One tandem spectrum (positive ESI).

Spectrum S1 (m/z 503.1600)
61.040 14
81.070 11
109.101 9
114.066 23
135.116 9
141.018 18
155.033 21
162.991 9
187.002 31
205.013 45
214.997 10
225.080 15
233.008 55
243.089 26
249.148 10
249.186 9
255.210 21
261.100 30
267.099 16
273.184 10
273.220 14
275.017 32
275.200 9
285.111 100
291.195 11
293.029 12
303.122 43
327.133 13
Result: By mass alone: 135.116 C10H15+, 114.066 C4H8N3O+, 109.101 C8H13+, 81.070 C6H9+. RT 3.9 min.

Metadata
Organism: Homo sapiens
Mass spectrometer: Q Exactive
Preparation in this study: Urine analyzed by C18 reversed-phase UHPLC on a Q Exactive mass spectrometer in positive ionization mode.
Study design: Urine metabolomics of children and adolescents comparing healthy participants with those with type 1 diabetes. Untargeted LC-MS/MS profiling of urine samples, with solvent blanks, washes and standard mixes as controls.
Sample: method: C18 RP-UHPLC positive mode, Q Exactive; material: urine; clinical group: type 1 diabetes
Title: SEED Grants - - Urine
